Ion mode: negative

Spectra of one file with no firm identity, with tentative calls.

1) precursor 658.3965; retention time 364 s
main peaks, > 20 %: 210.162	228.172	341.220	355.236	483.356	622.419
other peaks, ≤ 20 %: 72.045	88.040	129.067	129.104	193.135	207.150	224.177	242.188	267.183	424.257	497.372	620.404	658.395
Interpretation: Ion formula probably C32H57ClN5O7-. Estimated probability 0.58.
Annotated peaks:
- 72.045 C3H6NO-
- 88.040 C3H6NO2-
- 129.067 C5H9N2O2-
- 129.104 C6H13N2O-
- 193.135 C11H17N2O-
- 207.150 C12H19N2O-
- 210.162 C11H20N3O-
- 224.177 C12H22N3O-
- 228.172 C11H22N3O2-
- 242.188 C12H24N3O2-
- 267.183 C13H23N4O2-
- 341.220 C16H29N4O4-
- 355.236 C17H31N4O4-
- 622.419 C32H56N5O7- (loss of HCl)
- 658.395 C32H57ClN5O7- precursor

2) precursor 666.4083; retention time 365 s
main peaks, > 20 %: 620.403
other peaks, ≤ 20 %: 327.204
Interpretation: Ion formula C33H56N5O9-; adduct and structure open. Class: Peptidomimetics. Estimated probability 0.99.
Annotated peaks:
- 327.204 C15H27N4O4-
- 620.403 C32H54N5O7- (loss of CH2O2)

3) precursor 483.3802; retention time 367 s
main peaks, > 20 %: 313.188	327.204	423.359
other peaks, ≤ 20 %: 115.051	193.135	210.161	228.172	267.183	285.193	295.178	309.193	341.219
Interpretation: Ion formula probably C27H51N2O5-.

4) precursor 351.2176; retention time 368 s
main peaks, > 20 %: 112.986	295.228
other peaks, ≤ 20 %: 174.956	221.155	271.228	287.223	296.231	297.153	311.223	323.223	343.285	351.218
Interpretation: Ion formula probably C20H31O5-. Estimated probability 0.61.
Annotated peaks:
- 221.155 C14H21O2-
- 295.228 C18H31O3- (loss of C2O2)
- 323.223 C19H31O4- (loss of CO)
- 351.218 C20H31O5- precursor

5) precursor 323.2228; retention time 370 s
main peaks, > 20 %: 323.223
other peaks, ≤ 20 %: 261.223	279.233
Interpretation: Ion C19H31O4-, likely [M-H]- of C19H32O4; structure open. Estimated probability 0.99.
Annotated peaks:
- 261.223 C18H29O- (loss of CH2O3)
- 279.233 C18H31O2- (loss of CO2)
- 323.223 C19H31O4- precursor

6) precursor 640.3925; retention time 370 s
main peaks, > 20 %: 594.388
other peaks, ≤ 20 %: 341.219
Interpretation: Ion formula probably C31H54N5O9-. Estimated probability 0.83.
Annotated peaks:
- 594.388 C30H52N5O7- (loss of CH2O2)

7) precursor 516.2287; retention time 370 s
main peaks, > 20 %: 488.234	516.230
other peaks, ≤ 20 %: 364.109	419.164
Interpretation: Ion C33H30N3O3-, likely [M-H]- of C33H31N3O3; structure open. Estimated probability 0.89.
Annotated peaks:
- 364.109 C23H14N3O2-
- 488.234 C32H30N3O2- (loss of CO)
- 516.230 C33H30N3O3- precursor

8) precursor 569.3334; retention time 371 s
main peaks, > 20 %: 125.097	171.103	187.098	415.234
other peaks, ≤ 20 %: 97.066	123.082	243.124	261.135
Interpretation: Ion formula probably C30H49O10-.
Annotated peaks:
- 97.066 C6H9O-
- 123.082 C8H11O-
- 125.097 C8H13O-
- 171.103 C9H15O3-
- 187.098 C9H15O4-
- 243.124 C12H19O5-
- 261.135 C12H21O6-
- 415.234 C21H35O8-

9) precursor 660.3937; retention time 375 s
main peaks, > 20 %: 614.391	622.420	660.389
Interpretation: Ion formula probably C32H57ClN5O7-. The selected precursor is its M+2 isotope peak.

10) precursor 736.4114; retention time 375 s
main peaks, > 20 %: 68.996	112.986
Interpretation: Ion C34H57F3N5O9-, likely [M+CF3COO]- of C32H57N5O7; structure open. Class: Peptidomimetics. Another ion of the same compound would help confirm this. Estimated probability 0.93.
Annotated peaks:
- 68.996 CF3-
- 112.986 C2F3O2-

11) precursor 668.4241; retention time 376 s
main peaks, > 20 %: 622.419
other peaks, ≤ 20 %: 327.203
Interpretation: Ion formula C33H58N5O9-; adduct and structure open. Estimated probability 1.00.
Annotated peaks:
- 622.419 C32H56N5O7- (loss of CH2O2)

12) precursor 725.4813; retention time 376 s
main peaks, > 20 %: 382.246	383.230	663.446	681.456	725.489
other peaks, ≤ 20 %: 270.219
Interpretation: Ion formula probably C36H65N6O9-. Estimated probability 0.55.
Annotated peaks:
- 270.219 C14H28N3O2-
- 382.246 C18H32N5O4-
- 383.230 C18H31N4O5-
- 663.446 C34H59N6O7- (loss of C2H6O2)
- 681.456 C34H61N6O8- (loss of C2H4O)
- 725.489 C36H65N6O9- precursor

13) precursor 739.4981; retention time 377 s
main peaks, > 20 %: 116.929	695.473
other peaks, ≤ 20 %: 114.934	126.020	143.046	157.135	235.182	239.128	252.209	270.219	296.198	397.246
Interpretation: Ion formula probably C37H67N6O9-. Estimated probability 0.66.
Annotated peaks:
- 126.020 C5H4NO3-
- 143.046 C5H7N2O3-
- 157.135 C8H17N2O-
- 235.182 C14H23N2O-
- 252.209 C14H26N3O-
- 270.219 C14H28N3O2-
- 296.198 C15H26N3O3-
- 397.246 C19H33N4O5-
- 695.473 C35H63N6O8- (loss of C2H4O)

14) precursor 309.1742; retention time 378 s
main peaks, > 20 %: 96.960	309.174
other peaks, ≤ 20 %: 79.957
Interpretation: [M-H]- of C14H30O5S; probably C12-ae1s (tentative), CCCCCCCCCCCCOCCOS(=O)(=O)O or a near isomer. Estimated probability 0.81.
Structure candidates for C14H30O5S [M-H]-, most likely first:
- C12-ae1s (tentative), CCCCCCCCCCCCOCCOS(=O)(=O)O (0.81)
- other (0.19)
Annotated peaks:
- 96.960 HO4S-
- 309.174 C14H29O5S- precursor

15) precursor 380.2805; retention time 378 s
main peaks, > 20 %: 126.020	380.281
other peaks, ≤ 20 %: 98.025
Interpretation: Ion C22H38NO4-, likely [M-H]- of C22H39NO4; structure open. Estimated probability 0.91.
Structure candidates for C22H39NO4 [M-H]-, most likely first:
- 3-oxo-N-[(3S)-2-oxooxolan-3-yl]octadecanamide, CCCCCCCCCCCCCCCC(=O)CC(=O)NC1CCOC1=O (0.15)
- other (0.85)
Annotated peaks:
- 98.025 C4H4NO2-
- 126.020 C5H4NO3-
- 380.281 C22H38NO4- precursor

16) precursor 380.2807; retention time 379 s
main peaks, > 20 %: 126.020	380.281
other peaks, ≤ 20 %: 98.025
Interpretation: Ion C22H38NO4-, likely [M-H]- of C22H39NO4; structure open. Estimated probability 0.91.
Structure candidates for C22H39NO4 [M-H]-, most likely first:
- 3-oxo-N-[(3S)-2-oxooxolan-3-yl]octadecanamide, CCCCCCCCCCCCCCCC(=O)CC(=O)NC1CCOC1=O (0.15)
- other (0.85)
Annotated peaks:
- 98.025 C4H4NO2-
- 126.020 C5H4NO3-
- 380.281 C22H38NO4- precursor

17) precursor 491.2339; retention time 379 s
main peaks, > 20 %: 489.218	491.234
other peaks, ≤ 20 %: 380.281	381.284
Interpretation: Ion formula C32H31N2O3-; adduct and structure open. This scan alone may not settle the call.

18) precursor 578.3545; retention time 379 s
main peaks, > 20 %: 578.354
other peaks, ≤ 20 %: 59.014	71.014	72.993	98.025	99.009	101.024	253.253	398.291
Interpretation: Ion C28H52NO11-, likely [M-H]- of C28H53NO11; structure open. Estimated probability 0.80.
Annotated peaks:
- 59.014 C2H3O2-
- 71.014 C3H3O2-
- 72.993 C2HO3-
- 98.025 C4H4NO2-
- 99.009 C4H3O3-
- 101.024 C4H5O3-
- 253.253 C17H33O-
- 398.291 C22H40NO5-
- 578.354 C28H52NO11- precursor

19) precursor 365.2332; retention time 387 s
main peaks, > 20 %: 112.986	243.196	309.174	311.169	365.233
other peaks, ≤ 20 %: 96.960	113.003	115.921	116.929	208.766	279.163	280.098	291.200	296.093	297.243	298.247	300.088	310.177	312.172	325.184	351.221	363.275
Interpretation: Ion formula probably C21H33O5-. Some main peaks are unassigned, so the spectrum may be mixed.
